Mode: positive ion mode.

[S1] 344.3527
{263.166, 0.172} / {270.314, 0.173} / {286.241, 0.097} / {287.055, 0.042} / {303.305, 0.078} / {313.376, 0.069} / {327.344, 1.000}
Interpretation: Best ion formula, uncertain: C21H46NO2+. Much of the strong signal is not assigned to this ion. Retention time: 10.4 min.

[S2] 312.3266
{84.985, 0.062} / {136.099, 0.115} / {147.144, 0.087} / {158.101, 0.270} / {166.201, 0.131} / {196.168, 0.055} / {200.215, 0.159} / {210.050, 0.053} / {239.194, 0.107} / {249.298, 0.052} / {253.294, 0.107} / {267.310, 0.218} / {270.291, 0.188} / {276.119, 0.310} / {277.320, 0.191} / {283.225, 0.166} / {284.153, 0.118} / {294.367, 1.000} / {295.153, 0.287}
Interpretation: Ion formula C20H42NO+; adduct and structure open. A better scan would help confirm this. Much of the strong signal is not assigned to this ion. Retention time: 10.5 min.

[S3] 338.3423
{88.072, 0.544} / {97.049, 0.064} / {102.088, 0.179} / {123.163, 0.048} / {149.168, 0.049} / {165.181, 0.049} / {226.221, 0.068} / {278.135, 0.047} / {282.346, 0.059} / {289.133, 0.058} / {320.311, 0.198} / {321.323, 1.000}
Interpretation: Ion formula C22H44NO+; adduct and structure open. A better scan would help confirm this. Much of the strong signal is not assigned to this ion. Retention time: 10.1 min.

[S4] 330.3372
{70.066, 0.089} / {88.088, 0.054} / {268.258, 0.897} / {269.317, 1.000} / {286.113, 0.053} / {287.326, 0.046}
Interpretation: C20H44NO2+; most likely C20H40O2 as [M+NH4]+. No structure assigned. Much of the strong signal is not assigned to this ion. Retention time: 10.1 min.

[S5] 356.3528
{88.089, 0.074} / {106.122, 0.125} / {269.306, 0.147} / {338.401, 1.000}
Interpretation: Ion formula C22H46NO2+; adduct and structure open. Much of the strong signal is not assigned to this ion. Retention time: 10.2 min.

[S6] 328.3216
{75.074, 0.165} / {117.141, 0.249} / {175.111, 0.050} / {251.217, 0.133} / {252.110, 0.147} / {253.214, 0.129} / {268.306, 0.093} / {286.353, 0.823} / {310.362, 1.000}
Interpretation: Ion formula C20H42NO2+; adduct and structure open. Much of the strong signal is not assigned to this ion. Retention time: 10.4 min.

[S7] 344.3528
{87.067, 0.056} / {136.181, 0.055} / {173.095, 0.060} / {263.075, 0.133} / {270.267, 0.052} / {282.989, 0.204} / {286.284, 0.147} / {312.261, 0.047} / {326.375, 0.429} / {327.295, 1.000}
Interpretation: Best ion formula, uncertain: C21H46NO2+. A better scan would help confirm this. Much of the strong signal is not assigned to this ion. Retention time: 10.3 min.

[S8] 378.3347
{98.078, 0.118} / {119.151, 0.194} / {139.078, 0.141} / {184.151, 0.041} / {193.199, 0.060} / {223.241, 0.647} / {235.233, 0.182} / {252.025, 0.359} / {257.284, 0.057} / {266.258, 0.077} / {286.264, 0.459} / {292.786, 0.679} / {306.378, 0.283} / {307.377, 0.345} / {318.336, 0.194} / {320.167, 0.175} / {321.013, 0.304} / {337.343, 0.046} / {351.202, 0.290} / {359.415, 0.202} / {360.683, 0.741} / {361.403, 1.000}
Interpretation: Ion formula C22H45NNaO2+; adduct and structure open. This ion alone may not settle the call. Much of the strong signal is not assigned to this ion. Retention time: 10.3 min.

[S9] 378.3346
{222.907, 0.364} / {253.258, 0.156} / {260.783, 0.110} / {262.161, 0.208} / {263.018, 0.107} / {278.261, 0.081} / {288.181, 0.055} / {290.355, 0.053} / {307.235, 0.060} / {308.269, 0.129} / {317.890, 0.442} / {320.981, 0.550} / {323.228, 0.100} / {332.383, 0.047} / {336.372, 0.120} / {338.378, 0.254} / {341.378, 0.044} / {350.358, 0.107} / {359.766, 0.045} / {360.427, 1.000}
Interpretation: Ion formula C22H45NNaO2+; adduct and structure open. This ion alone may not settle the call. Much of the strong signal is not assigned to this ion. Retention time: 10.1 min.

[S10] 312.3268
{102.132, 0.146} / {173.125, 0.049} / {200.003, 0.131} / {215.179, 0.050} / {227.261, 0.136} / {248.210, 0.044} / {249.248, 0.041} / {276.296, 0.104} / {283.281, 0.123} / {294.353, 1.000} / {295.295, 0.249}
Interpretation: Best ion formula, uncertain: C20H42NO+. A better scan would help confirm this. Much of the strong signal is not assigned to this ion. Retention time: 10.2 min.

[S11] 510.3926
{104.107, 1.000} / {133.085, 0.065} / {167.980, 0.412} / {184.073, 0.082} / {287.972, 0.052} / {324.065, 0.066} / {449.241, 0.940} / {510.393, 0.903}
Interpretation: Best ion formula, uncertain: C26H57NO6P+. A better scan would help confirm this. Retention time: 10.3 min.

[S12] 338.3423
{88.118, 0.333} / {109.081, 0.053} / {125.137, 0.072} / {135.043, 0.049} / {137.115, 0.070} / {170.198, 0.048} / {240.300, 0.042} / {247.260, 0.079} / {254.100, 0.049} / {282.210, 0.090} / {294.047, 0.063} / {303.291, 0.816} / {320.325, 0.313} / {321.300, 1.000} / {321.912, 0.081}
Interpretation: Best ion formula, uncertain: C22H44NO+. A better scan would help confirm this. Retention time: 10.3 min.

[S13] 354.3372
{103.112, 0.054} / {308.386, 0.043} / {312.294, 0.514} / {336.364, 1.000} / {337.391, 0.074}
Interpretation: Best ion formula, uncertain: C22H44NO2+. Much of the strong signal is not assigned to this ion. Retention time: 10.1 min.

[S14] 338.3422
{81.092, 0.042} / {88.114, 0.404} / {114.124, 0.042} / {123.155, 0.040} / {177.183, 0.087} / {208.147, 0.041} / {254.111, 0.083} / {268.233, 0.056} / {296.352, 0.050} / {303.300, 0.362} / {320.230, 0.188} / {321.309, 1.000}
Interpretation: Best ion formula, uncertain: C22H44NO+. Much of the strong signal is not assigned to this ion. Retention time: 10.4 min.

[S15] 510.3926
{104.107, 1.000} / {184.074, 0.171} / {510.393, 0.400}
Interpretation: Probably LPC O-18:0, C26H56NO6P, as [M+H]+. Estimated probability 0.75. Retention time: 10.2 min.
Annotated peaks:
104.107: C5H14NO+
184.074: C5H15NO4P+
510.393: C26H57NO6P+ precursor

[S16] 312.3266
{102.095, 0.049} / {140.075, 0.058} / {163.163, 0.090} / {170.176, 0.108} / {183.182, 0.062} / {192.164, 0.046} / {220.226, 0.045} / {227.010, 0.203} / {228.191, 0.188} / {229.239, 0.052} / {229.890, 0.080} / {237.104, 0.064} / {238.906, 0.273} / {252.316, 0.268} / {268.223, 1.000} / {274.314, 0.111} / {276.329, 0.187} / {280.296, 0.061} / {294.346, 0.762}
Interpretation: Best ion formula, uncertain: C20H42NO+. A better scan would help confirm this. Much of the strong signal is not assigned to this ion. Retention time: 10.4 min.

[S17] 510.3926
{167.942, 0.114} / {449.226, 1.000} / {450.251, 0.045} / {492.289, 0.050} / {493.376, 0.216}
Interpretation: Best ion formula, uncertain: C26H57NO6P+. A better scan would help confirm this. Much of the strong signal is not assigned to this ion. Retention time: 10.3 min.

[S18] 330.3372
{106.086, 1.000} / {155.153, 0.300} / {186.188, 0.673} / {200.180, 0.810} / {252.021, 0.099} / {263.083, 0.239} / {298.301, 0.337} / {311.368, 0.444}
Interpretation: Ion formula C20H44NO2+; adduct and structure open. Much of the strong signal is not assigned to this ion. Retention time: 10.4 min.

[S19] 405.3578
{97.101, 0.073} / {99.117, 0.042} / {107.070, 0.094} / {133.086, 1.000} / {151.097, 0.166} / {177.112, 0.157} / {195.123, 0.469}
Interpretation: C23H49O5+; most likely C23H48O5 as [M+H]+. No structure assigned. Estimated probability 0.99. Retention time: 10.5 min.
Annotated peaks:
97.101: C7H13+
99.117: C7H15+
107.070: C4H11O3+
151.097: C6H15O4+
195.123: C8H19O5+
Candidates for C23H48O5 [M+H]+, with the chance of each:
2-[2-[2-(2-pentadecoxyethoxy)ethoxy]ethoxy]ethanol, CCCCCCCCCCCCCCCOCCOCCOCCOCCO, p=0.30
not listed, p=0.70

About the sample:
Source: Homo sapiens
Acquired on: LTQ Orbitrap Velos
Treatment: viral protein orf10 plasmid
Strain: HEK293T
Time: 48 h
Material: cells
Title: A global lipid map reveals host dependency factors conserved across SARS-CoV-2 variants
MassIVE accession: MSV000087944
